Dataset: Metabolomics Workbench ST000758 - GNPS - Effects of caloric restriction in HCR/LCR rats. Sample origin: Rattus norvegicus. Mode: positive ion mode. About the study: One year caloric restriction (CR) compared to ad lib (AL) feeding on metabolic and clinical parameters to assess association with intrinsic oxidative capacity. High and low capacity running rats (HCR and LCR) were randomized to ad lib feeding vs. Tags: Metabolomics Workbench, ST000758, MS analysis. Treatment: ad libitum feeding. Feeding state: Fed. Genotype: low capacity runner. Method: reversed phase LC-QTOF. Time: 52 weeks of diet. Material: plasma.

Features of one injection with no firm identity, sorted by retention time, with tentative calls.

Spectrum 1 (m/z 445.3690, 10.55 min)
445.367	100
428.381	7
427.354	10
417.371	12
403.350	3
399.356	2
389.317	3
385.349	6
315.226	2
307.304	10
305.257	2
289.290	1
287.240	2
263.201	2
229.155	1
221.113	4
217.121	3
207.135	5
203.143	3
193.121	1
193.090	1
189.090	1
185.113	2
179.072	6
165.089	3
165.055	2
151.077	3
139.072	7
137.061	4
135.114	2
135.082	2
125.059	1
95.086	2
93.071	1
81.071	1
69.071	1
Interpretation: Neutral losses: C2H4O2 to 385.349. By mass alone: 95.086 C7H11+, 93.071 C7H9+, 81.071 C6H9+, 69.071 C5H9+. No confident formula. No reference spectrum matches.

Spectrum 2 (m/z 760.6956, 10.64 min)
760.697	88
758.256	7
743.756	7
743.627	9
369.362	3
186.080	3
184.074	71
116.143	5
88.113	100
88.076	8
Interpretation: By mass alone: 116.143 C7H18N+, 88.076 C4H10NO+. No confident formula. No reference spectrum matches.

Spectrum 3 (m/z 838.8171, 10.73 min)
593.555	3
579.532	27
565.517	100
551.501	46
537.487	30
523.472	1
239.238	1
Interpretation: Tentative composition C53H108NO5+. Some main peaks are unassigned, so the spectrum may be mixed.

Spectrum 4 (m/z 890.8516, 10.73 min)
887.945	1
873.788	5
631.564	4
619.566	1
617.548	35
605.547	7	C39H73O4+
603.533	52
593.548	13	C38H73O4+
591.533	100	C38H71O4+
589.518	13
577.518	28	C37H69O4+
575.502	6
565.516	1
563.501	6	C36H67O4+
265.253	2
Interpretation: Tentative composition C57H112NO5+.

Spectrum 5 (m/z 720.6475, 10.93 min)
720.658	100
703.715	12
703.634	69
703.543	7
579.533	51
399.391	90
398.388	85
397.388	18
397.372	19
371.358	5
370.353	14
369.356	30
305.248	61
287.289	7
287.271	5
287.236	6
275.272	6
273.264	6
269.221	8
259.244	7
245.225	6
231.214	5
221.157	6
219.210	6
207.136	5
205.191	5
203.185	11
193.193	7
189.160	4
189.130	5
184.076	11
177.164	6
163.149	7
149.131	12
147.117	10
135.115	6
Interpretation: By mass alone: 163.149 C12H19+, 147.117 C11H15+. No confident formula. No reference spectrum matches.

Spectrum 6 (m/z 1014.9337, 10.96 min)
1014.939	100	C65H124NO6+ (precursor)
997.745	2
997.678	1
996.720	1
872.763	4
871.772	7	C56H103O6+ (loss of C9H21N)
866.848	3	C62H108N+ (loss of C3H16O6)
866.810	7	C58H106O4+•
858.534	2
579.535	2	C37H71O4+
445.361	1
397.379	1
370.363	1
369.354	2	C27H45+
247.239	1
166.100	1
102.129	9
88.113	8
Interpretation: Tentative composition C65H124NO6+. A better scan would help confirm this.

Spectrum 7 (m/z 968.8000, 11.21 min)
968.812	100	C64H106NO5+ (precursor)
951.777	30	C64H103O5+ (loss of NH3)
951.730	4
948.719	2
671.589	1
669.573	1
661.613	3
603.536	2
601.507	1
583.434	13	C37H59O5+
575.497	1
573.482	3
370.339	2
369.351	73	C27H45+
313.162	1
257.235	1
197.079	1
179.175	1
161.134	1
135.118	1
Interpretation: Tentative composition C64H106NO5+.

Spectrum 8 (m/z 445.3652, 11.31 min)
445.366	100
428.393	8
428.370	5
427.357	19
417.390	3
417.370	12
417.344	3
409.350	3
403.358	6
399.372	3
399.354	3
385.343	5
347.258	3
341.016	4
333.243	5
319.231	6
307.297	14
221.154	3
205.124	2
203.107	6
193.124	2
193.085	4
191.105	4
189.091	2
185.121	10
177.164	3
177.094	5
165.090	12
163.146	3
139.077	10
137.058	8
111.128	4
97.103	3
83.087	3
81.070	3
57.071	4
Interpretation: Tentative composition C29H49O3+. A better scan would help confirm this.

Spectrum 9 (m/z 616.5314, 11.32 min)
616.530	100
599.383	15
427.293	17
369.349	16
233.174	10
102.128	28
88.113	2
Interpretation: By mass alone: 102.128 C6H16N+, 88.113 C5H14N+. No confident formula. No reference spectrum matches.

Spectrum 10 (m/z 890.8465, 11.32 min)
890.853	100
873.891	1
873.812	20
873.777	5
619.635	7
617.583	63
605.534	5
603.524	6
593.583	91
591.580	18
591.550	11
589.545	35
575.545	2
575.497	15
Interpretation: The ion is C57H112NO5+. A better scan would help confirm this.

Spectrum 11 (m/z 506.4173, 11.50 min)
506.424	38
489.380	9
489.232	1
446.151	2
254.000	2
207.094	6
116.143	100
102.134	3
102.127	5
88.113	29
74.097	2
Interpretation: By mass alone: 116.143 C7H18N+, 88.113 C5H14N+. Ranked ion formulas (unconfirmed): C31H56NO4+ (73% of fragment height). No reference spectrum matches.

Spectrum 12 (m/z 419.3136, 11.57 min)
419.316	62	C26H43O4+ (precursor)
402.361	15
402.333	12
401.338	5
316.957	9
293.183	4
275.175	4
257.004	4
254.962	2
159.113	5
149.024	100	C8H5O3+
127.155	3
127.146	10
89.118	5
85.101	3
71.087	17
57.075	6
Interpretation: C26H43O4+; most likely C26H42O4 as [M+H]+. No structure assigned. A better scan would help confirm this.
Structure candidates for C26H42O4 [M+H]+, most likely first: Diisononyl phthalate, CC(C)CCCCCCOC(=O)c1ccccc1C(=O)OCCCCCCC(C)C, p=11%; Bis(3,5,5-trimethylhexyl) phthalate, CC(CCOC(=O)c1ccccc1C(=O)OCCC(C)CC(C)(C)C)CC(C)(C)C, p=5%; Dinonyl phthalate, CCCCCCCCCOC(=O)c1ccccc1C(=O)OCCCCCCCCC, p=4%; none of these, p=80%

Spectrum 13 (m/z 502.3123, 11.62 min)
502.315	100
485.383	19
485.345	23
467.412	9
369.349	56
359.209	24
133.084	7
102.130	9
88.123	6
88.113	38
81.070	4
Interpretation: By mass alone: 88.113 C5H14N+, 81.070 C6H9+. No confident formula. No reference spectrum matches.

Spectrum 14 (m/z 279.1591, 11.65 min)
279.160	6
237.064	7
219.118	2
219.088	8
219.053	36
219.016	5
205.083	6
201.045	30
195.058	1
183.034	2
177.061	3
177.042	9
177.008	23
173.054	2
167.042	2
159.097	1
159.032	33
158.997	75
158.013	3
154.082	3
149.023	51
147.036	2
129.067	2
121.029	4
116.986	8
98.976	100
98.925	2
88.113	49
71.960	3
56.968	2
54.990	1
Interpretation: Reads as calcium adduct ion (CaC10H27N2O4+).

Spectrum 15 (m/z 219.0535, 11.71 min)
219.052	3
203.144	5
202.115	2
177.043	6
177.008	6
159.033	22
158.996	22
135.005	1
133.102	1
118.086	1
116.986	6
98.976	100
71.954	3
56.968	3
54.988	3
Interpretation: Likely metal adduct ion.

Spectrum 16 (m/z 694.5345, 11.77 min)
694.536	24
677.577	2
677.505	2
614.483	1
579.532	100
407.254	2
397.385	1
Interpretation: The ion is C37H77NO8P+. A better scan would help confirm this.
